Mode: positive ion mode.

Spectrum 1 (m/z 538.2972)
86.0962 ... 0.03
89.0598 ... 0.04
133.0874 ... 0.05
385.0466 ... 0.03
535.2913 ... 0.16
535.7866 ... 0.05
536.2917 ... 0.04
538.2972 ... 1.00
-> Low-mass fragments fit 133.0874 C6H13O3+, 89.0598 C4H9O2+, 86.0962 C5H12N+. Commonly read as 133.0874 (polyethylene glycol unit), 89.0598 (polyethylene glycol unit), 86.0962 (leucine or isoleucine immonium), though other structures fit. Eluted at 3.9 min.

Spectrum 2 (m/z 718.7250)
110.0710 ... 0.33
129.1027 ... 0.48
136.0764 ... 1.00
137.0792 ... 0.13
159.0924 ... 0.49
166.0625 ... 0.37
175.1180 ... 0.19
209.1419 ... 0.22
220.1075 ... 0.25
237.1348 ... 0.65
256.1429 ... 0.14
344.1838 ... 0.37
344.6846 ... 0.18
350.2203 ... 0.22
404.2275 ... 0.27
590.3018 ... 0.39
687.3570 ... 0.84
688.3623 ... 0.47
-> Low-mass fragments fit 159.0924 C10H11N2+. Commonly read as 159.0924 (tryptophan immonium), though other structures fit. Eluted at 4.2 min.

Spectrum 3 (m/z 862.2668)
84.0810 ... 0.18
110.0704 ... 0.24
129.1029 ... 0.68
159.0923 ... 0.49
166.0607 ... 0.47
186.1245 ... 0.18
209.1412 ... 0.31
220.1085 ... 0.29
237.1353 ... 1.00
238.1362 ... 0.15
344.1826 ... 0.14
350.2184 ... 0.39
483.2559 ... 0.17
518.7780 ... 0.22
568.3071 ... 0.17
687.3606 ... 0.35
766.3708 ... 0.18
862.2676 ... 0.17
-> Low-mass fragments fit 159.0923 C10H11N2+, 84.0810 C5H10N+. Commonly read as 159.0923 (tryptophan immonium), 84.0810 (lysine or pipecolate immonium), though other structures fit. Eluted at 4.2 min.

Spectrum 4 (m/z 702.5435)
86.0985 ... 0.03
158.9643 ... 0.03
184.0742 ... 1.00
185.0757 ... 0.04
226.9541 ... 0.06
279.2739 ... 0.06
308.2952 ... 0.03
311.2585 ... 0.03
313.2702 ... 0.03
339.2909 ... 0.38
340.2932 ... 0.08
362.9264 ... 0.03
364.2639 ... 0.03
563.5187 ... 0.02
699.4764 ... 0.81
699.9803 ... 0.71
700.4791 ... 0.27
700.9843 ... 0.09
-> Composition C39H77NO7P+; not identified further. Much of the strong signal is not assigned to this ion. Eluted at 8.9 min.

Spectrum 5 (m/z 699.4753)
158.9668 ... 0.04
184.0746 ... 0.28 = C5H15NO4P+
226.9481 ... 0.07
311.2585 ... 0.11 = C19H35O3+
311.2949 ... 0.17 = C20H39O2+
313.2735 ... 0.06 = C19H37O3+
337.2729 ... 0.19 = C16H37N2O5+
339.2910 ... 0.31 = C21H39O3+
340.2942 ... 0.07
364.2641 ... 0.06
633.1544 ... 0.05
679.4525 ... 0.07
696.6617 ... 0.05
699.4795 ... 1.00 = C37H68N2O8P+ (precursor)
-> Ion formula probably C37H68N2O8P+. Eluted at 9.0 min.

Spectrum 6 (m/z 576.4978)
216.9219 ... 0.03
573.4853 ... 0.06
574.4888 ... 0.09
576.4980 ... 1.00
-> Composition C34H67NNaO4+; not identified further. This ion alone may not settle the call. Eluted at 9.6 min.

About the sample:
Sample origin: Mus musculus
Instrument: impact
Preparation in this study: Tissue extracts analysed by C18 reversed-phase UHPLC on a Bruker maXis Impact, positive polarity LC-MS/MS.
Sample metadata: treatment: Trichomonas colonization; method: C18 RP-UHPLC positive maXis Impact; material: cervix
